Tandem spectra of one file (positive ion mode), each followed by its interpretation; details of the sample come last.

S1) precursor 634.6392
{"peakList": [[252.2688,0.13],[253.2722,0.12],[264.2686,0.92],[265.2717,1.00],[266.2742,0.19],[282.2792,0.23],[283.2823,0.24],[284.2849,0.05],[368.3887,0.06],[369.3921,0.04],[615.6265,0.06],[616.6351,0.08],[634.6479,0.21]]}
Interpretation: Reads as inorganic or metal-containing ion. A better scan would help confirm this. (p = 0.77). tR 1512 s.

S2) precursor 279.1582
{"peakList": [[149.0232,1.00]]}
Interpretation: C16H23O4+; most likely C16H22O4 as [M+H]+. No structure assigned. Class: Benzene and substituted derivatives. A better scan would help confirm this. (p = 0.86). tR 1517 s.
Structure candidates for C16H22O4 [M+H]+, most likely first: Dibutyl phthalate, CCCCOC(=O)c1ccccc1C(=O)OCCCC (29%); Diisobutyl phthalate, CC(C)COC(=O)c1ccccc1C(=O)OCC(C)C (4%); Octyl hydrogen phthalate, CCCCCCCCOC(=O)c1ccccc1C(=O)O (4%); something else (63%)

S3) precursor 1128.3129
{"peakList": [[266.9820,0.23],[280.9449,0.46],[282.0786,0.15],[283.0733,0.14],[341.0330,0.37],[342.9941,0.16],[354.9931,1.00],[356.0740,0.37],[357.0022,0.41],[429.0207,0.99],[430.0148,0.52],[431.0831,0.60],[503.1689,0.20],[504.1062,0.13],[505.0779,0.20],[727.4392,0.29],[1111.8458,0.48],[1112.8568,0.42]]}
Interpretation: Reads as siloxane background ion. A better scan would help confirm this. (p = 0.93). tR 1529 s.

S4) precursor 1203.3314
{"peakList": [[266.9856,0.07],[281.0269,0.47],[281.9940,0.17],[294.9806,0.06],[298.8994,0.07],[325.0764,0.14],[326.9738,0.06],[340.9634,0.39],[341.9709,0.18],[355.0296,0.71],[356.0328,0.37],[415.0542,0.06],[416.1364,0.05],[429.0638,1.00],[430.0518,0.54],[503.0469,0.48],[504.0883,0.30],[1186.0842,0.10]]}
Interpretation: Reads as siloxane background ion. A better scan would help confirm this. (p = 0.93). tR 1541 s.

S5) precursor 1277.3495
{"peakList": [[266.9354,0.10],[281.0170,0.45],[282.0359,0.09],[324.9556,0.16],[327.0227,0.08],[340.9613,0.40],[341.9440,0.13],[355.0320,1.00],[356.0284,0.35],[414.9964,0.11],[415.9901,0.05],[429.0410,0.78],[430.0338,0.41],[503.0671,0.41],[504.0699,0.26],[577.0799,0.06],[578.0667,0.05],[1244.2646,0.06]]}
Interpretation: Reads as siloxane background ion. A better scan would help confirm this. (p = 0.93). tR 1559 s.

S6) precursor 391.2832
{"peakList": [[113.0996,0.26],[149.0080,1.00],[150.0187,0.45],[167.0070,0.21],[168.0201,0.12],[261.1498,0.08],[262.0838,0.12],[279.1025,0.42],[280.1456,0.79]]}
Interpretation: Composition C24H39O4+; not identified further. A better scan would help confirm this. Much of the strong signal is not assigned to this ion. tR 1569 s.

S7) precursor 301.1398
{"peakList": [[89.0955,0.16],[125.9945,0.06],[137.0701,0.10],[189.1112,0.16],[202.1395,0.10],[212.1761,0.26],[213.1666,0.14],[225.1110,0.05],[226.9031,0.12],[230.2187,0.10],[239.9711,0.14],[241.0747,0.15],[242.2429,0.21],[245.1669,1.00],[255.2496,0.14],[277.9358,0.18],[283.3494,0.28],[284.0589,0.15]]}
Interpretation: Tentative composition C16H22NaO4+. A better scan would help confirm this. tR 1573 s.

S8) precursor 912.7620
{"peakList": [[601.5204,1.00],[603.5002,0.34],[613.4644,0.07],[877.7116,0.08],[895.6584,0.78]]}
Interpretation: Tentative composition C57H102NO7+. tR 1575 s.

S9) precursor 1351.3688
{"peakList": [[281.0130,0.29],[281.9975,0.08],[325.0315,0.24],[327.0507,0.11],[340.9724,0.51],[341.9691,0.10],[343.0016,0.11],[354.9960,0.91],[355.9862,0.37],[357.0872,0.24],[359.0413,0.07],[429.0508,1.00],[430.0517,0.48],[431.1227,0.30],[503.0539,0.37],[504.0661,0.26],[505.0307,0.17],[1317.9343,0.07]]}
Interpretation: Reads as siloxane background ion. A better scan would help confirm this. (p = 0.93). tR 1577 s.

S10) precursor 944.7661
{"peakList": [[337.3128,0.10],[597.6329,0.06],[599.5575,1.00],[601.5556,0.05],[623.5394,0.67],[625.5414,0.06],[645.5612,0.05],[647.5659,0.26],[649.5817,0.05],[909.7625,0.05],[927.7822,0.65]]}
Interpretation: Tentative composition C61H102NO6+. tR 1581 s.

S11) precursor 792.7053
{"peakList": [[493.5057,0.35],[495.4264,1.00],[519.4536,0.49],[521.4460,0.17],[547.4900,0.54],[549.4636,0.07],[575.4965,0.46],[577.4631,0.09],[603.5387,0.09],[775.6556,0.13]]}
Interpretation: Composition C49H94NO6+; not identified further. tR 1590 s.

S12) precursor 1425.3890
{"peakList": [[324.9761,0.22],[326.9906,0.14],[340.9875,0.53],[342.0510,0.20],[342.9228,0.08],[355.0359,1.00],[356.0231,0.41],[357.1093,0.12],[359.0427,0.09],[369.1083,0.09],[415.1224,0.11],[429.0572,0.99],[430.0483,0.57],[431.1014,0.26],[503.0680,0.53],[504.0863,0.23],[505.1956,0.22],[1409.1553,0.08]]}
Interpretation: Reads as siloxane background ion. A better scan would help confirm this. (p = 0.93). tR 1595 s.

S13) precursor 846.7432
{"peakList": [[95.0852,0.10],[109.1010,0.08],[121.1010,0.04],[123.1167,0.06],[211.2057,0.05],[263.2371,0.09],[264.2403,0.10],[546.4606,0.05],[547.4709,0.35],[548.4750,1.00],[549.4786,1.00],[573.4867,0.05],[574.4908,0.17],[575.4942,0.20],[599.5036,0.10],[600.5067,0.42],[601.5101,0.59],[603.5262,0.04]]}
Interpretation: Composition C53H98NO6+; not identified further. What was isolated is the M+2 isotope of that ion. tR 1595 s.

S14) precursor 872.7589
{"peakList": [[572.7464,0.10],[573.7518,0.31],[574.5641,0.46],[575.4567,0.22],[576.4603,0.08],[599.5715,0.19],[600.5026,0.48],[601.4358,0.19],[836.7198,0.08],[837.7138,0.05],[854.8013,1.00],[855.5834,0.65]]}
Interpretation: Tentative composition C55H100NO6+. What was isolated is the M+2 isotope of that ion. tR 1597 s.

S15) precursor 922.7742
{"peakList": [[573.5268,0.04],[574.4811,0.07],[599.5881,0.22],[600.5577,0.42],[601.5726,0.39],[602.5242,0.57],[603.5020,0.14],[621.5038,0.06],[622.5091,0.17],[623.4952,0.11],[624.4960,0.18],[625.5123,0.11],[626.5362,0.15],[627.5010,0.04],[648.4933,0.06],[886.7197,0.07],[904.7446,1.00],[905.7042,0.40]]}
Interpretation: Tentative composition C59H102NO6+. What was isolated is the M+2 isotope of that ion. tR 1598 s.

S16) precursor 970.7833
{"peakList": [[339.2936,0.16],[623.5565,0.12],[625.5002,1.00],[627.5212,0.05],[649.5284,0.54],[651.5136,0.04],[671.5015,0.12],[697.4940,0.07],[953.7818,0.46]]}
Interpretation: Peaks explained: 671.5015 C45H67O4+, 651.5136 C46H67O2+, 623.5565 C46H71+. Composition C63H104NO6+; not identified further. Class: Glycerolipids. (p = 1.00). tR 1600 s.

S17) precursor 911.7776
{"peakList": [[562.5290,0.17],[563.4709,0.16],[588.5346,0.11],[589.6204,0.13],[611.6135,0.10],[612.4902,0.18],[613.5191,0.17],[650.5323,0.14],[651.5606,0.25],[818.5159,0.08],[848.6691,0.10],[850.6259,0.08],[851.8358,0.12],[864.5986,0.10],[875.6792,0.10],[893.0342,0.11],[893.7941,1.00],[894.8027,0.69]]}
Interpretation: Composition C57H103N2O6+; not identified further. This ion alone may not settle the call. tR 1601 s.

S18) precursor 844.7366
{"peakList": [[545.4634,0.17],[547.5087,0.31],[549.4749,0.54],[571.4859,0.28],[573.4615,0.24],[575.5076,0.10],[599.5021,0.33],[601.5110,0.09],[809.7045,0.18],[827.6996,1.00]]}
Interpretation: Fragment formulas: 599.5021 C39H67O4+, 547.5087 C36H67O3+. Composition C53H98NO6+; not identified further. tR 1602 s.

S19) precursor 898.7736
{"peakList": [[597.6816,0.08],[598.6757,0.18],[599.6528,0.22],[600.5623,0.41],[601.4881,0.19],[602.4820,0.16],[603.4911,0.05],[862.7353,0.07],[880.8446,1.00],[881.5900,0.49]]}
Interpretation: Tentative composition C57H102NO6+. What was isolated is the M+2 isotope of that ion. tR 1602 s.

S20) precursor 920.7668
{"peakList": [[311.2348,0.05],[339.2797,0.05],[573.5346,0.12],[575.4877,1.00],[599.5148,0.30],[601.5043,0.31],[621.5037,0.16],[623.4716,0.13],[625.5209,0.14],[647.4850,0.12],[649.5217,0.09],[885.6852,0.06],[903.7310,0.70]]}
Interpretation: Composition C59H102NO6+; not identified further. A better scan would help confirm this. tR 1603 s.

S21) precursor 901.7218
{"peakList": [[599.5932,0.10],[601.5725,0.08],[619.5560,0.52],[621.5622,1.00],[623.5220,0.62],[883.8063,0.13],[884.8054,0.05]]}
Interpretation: C57H98NaO6+; most likely C57H98O6 as [M+Na]+. No structure assigned. Class: Glycerolipids. A better scan would help confirm this. (p = 0.92). tR 1605 s.

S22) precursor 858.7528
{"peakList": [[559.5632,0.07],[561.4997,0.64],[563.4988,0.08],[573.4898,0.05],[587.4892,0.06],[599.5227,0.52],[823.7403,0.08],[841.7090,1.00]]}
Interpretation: Tentative composition C54H100NO6+. A better scan would help confirm this. tR 1612 s.

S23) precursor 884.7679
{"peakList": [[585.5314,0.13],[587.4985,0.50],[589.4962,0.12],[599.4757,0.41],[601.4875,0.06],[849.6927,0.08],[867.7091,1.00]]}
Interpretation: Tentative composition C56H102NO6+. Much of the strong signal is not assigned to this ion. tR 1614 s.

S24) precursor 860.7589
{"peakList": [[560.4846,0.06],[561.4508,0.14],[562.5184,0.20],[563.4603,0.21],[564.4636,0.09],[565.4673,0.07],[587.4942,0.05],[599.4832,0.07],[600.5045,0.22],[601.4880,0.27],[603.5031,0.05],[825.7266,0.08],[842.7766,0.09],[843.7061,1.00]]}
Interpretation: Composition C54H100NO6+; not identified further. What was isolated is the M+2 isotope of that ion. tR 1615 s.

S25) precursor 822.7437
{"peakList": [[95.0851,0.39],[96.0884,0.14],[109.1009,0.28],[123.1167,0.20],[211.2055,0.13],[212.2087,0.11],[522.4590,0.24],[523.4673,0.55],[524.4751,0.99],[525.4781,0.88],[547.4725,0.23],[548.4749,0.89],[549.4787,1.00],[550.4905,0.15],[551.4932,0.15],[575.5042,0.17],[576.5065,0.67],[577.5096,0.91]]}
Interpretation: Composition C51H98NO6+; not identified further. What was isolated is the M+2 isotope of that ion. tR 1624 s.

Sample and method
Organism or sample type: Homo sapiens
Preparation in this study: Modified Folch chloroform/methanol extraction of 25 µL plasma; reversed-phase CSH C18 LC with positive ESI on an LTQ Orbitrap Velos; Agilent 6560 IM-QTOF also used.
Study design: Plasma lipidomics of two patient cohorts sampled before and one hour after an intervention: exercise treadmill testing or a planned myocardial infarction. Each patient serves as their own control.
Method: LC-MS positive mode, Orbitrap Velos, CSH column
Extract: modified Folch chloroform/methanol
Material: plasma
Data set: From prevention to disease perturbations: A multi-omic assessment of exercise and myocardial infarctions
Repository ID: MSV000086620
